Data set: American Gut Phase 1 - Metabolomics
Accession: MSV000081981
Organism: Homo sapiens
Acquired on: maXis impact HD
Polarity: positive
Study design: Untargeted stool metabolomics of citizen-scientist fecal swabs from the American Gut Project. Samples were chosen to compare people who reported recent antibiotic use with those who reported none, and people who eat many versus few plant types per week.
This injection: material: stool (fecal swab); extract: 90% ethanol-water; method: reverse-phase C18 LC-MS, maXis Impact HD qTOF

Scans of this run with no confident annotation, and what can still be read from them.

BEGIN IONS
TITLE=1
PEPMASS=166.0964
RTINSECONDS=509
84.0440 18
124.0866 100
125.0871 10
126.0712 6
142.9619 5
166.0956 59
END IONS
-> Likely formula C8H11N3O ([M+H]+, ion C8H12N3O+). Likely class: Organonitrogen compounds. A better scan would help confirm this. Estimated probability 0.84.
Fragment ions: 84.0440 = C4H6NO+ | 124.0866 = C6H10N3+ | 166.0956 = precursor

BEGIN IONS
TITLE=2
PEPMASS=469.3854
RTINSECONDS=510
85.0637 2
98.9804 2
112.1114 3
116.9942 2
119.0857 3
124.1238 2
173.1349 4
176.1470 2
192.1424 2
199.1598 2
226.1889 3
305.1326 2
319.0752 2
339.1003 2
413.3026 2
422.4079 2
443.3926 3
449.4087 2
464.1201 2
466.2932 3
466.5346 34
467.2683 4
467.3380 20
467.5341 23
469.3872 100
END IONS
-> Tentative composition C26H54NaO5+. This ion alone may not settle the call.

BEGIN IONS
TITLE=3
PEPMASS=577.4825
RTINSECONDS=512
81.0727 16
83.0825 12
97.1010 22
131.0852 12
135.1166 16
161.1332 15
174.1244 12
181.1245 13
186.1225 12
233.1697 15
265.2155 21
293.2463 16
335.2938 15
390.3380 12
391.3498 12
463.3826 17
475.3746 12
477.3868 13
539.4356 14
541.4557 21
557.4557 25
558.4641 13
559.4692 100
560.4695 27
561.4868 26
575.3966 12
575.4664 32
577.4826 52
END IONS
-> Tentative composition C36H65O5+. A better scan would help confirm this. Estimated probability 0.87.
Fragment ions: 97.1010 = C7H13+ | 131.0852 = C10H11+ | 135.1166 = C10H15+ | 265.2155 = C17H29O2+ | 293.2463 = C19H33O2+ | 335.2938 = C22H39O2+ | 475.3746 = C30H51O4+ | 541.4557 = C36H61O3+ | 558.4641 = C36H62O4+• | 559.4692 = C36H63O4+ | 577.4826 = precursor

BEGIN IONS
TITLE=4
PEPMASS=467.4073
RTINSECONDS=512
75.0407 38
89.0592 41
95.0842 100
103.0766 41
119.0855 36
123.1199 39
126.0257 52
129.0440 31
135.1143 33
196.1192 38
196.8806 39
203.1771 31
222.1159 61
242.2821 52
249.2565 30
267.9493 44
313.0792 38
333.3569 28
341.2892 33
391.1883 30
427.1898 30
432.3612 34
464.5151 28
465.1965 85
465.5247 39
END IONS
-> Tentative composition C29H55O4+.

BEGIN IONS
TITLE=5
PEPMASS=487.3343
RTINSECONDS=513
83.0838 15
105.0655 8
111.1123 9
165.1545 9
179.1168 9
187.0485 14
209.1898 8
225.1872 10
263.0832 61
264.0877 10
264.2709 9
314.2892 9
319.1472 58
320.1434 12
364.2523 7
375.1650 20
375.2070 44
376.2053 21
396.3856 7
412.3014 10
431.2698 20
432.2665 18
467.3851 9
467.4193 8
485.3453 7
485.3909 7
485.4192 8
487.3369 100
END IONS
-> Precursor loses C4H8 to 431.2698, C2H5NO2 to 412.3014.

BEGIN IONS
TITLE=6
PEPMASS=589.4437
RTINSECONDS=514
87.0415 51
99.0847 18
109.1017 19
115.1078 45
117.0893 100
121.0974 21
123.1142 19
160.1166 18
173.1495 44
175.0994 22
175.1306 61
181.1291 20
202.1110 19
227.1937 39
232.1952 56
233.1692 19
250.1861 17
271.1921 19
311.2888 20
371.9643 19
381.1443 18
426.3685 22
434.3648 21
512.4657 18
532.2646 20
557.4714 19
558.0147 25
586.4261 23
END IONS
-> Tentative composition C36H61O6+. A better scan would help confirm this.

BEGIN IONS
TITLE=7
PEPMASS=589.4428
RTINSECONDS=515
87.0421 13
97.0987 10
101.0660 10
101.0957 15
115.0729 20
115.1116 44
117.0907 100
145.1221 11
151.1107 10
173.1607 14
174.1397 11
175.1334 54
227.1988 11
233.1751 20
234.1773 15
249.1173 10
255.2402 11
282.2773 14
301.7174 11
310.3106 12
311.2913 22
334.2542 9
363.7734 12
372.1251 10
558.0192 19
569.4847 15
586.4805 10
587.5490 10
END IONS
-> Tentative composition C36H61O6+. A better scan would help confirm this.

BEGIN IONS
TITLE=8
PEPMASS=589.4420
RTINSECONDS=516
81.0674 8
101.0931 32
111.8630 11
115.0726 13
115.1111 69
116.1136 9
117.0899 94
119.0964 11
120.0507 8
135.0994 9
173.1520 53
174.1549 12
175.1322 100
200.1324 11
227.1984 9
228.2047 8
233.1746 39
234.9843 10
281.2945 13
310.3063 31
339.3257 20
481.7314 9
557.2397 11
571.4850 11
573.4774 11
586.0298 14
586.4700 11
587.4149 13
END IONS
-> Tentative composition C36H61O6+. A better scan would help confirm this. Estimated probability 0.84.
Fragment ions: 115.1111 = C7H15O+ | 117.0899 = C6H13O2+ | 173.1520 = C10H21O2+ | 175.1322 = C9H19O3+ | 227.1984 = C14H27O2+ | 233.1746 = C12H25O4+ | 339.3257 = C22H43O2+
